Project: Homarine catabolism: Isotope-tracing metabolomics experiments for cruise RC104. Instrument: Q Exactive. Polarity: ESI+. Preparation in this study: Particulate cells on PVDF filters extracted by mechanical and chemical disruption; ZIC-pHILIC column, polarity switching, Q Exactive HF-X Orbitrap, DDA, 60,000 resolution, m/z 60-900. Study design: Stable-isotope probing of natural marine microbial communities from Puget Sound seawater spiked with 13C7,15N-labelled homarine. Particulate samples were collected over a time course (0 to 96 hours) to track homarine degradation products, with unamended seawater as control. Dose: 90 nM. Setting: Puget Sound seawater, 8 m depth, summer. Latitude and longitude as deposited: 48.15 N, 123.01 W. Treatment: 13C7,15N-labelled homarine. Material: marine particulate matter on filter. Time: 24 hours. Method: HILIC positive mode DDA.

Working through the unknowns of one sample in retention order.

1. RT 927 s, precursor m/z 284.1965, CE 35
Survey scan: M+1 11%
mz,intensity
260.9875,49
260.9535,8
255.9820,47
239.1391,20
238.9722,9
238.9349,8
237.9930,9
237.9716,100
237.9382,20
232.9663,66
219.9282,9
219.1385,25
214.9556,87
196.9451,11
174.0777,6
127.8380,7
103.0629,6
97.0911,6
Likely inorganic or metal-containing ion. Confidence 0.80.

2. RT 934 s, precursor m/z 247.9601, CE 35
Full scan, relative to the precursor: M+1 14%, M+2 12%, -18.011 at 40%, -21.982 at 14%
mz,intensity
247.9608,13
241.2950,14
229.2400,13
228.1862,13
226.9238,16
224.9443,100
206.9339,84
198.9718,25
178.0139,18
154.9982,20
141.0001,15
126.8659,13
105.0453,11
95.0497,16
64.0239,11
Likely inorganic or metal-containing ion. A better scan would help confirm this. Confidence 0.78.

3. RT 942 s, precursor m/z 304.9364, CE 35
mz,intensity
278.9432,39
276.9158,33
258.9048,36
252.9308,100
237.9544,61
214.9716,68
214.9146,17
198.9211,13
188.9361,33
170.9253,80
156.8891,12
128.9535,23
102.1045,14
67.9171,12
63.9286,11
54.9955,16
Likely inorganic or metal-containing ion. Confidence 0.80.

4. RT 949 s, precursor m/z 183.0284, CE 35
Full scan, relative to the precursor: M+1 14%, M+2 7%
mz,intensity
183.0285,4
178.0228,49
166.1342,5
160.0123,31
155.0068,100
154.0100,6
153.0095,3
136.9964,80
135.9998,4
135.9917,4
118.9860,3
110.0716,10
No confident formula. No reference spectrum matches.

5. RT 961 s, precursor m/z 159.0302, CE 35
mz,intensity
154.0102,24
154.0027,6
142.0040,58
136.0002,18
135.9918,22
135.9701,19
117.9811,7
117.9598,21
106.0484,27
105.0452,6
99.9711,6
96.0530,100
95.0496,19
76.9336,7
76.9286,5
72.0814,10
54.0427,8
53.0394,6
The ion is C6H8NO2S+. What was isolated is the M+1 isotope of that ion. The spectrum may be mixed.

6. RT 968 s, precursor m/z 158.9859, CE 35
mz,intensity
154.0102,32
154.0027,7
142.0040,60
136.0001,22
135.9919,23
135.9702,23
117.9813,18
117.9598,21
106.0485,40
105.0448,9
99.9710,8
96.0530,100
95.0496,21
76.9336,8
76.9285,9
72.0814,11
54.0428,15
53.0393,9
No confident formula. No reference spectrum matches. The spectrum may be mixed.

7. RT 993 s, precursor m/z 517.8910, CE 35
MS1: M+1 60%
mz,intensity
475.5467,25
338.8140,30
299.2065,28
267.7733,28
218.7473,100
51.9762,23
Likely inorganic or metal-containing ion. Confidence 0.65.

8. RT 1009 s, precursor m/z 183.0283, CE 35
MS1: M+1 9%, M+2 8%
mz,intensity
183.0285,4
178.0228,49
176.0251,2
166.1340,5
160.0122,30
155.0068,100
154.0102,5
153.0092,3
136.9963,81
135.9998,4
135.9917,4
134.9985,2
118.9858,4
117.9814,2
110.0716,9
No confident formula. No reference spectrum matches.

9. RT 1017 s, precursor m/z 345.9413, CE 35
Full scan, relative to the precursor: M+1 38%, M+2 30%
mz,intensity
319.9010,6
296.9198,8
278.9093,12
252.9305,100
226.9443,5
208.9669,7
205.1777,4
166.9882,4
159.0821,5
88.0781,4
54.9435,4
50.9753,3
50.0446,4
Likely inorganic or metal-containing ion. Confidence 0.80.

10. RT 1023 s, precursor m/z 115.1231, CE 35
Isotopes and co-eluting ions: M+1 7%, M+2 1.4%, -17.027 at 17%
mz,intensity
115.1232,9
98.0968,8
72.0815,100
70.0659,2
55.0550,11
Likely formula C6H14N2 ([M+H]+, ion C6H15N2+). Confidence 0.74.
Structure candidates for C6H14N2 [M+H]+, most likely first: 2,4,5-trimethylimidazolidine, CC1NC(C)C(C)N1, p=0.05 | 2-methyl-1,3-diazepane, CC1NCCCCN1, p=0.04 | N'-ethenylbutane-1,4-diamine, C=CNCCCCN, p=0.04 | 2-(aziridin-1-yl)-2-methylpropan-1-amine, CC(C)(CN)N1CC1, p=0.03 | not listed, p=0.84
Peaks: 115.1232 C6H15N2+ (precursor) | 98.0968 C6H12N+ (loss of NH3) | 72.0815 C4H10N+ (loss of C2H5N) | 55.0550 C4H7+ (loss of C2H8N2)

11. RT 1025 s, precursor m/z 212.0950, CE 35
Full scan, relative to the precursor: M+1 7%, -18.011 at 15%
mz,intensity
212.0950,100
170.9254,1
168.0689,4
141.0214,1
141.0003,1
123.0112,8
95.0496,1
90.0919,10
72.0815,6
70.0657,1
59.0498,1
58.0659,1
The ion is C7H18NO4S+. Likely class: Organic sulfonic acids and derivatives. Confidence 1.00.
Structure candidates for C7H17NO4S [M+H]+, most likely first: C[N+](C)(CCO)CCCS(=O)(=O)[O-], p=0.30 | not listed, p=0.70
Peaks: 212.0950 C7H18NO4S+ (precursor) | 168.0689 C5H14NO3S+ (loss of C2H4O) | 141.0214 C3H9O4S+ (loss of C4H9N) | 123.0112 C3H7O3S+ (loss of C4H11NO) | 95.0496 C6H7O+ | 90.0919 C4H12NO+ | 72.0815 C4H10N+ | 70.0657 C4H8N+ | 59.0498 C3H7O+ | 58.0659 C3H8N+

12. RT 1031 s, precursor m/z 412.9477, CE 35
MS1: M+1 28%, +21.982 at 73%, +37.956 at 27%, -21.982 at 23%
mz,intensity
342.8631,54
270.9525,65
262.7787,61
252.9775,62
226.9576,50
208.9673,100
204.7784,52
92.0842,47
Likely inorganic or metal-containing ion. Confidence 0.65.

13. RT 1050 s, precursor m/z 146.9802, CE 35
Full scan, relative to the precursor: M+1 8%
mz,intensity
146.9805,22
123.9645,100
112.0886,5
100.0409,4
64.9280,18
Likely inorganic or metal-containing ion. Confidence 0.65.

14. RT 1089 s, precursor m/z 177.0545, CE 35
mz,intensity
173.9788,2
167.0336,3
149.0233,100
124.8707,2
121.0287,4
[M+H-H2O]+ of C10H10O4; probably Monoethyl phthalate, CCOC(=O)c1ccccc1C(=O)O or a near isomer. Confidence 0.77.
Structure candidates for C10H10O4 [M+H-H2O]+, most likely first: Monoethyl phthalate, CCOC(=O)c1ccccc1C(=O)O, p=0.32 | not listed, p=0.68
Peaks: 149.0233 C8H5O3+ (loss of C2H4)

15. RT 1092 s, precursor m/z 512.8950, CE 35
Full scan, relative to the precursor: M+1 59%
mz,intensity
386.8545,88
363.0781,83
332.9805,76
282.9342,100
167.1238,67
Likely inorganic or metal-containing ion. Confidence 0.65.
